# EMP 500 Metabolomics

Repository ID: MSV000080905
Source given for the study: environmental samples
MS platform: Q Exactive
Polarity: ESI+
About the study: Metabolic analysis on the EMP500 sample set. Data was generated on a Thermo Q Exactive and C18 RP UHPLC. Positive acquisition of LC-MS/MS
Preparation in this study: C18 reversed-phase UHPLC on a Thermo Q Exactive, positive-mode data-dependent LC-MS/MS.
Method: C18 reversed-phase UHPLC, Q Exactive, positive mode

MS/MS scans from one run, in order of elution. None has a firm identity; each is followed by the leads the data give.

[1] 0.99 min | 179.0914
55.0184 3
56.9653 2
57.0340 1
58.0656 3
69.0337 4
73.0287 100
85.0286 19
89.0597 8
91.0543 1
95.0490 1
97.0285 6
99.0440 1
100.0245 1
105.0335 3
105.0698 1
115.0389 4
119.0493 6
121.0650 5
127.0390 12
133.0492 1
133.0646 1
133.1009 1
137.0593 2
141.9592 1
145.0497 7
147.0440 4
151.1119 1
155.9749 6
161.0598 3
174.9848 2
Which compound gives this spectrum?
Ion formula probably C7H15O5+. This spectrum alone may not be enough to confirm it.
Candidates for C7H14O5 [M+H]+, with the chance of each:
  2-ethoxyoxane-3,4,5-triol, CCOC1OCC(O)C(O)C1O, p=13%
  5,6-dimethoxyoxane-3,4-diol, COC1OCC(O)C(O)C1OC, p=3%
  not listed, p=84%

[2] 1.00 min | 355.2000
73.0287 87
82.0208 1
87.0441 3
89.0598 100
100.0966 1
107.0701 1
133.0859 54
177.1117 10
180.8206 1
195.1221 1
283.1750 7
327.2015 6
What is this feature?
Candidate ion formulas, none certain: C17H33NaO4P+ (78% of fragment height). Low-mass fragments fit 89.0598 C4H9O2+, 73.0287 C3H5O2+.

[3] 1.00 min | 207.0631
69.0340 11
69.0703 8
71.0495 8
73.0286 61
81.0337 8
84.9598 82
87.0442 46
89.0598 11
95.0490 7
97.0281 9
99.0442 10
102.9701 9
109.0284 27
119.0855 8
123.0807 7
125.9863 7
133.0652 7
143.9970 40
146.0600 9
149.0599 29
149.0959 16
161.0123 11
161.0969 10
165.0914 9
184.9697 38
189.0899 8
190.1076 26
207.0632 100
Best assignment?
Ion formula probably C9H12NaO4+. Another ion of the same compound would help confirm this.
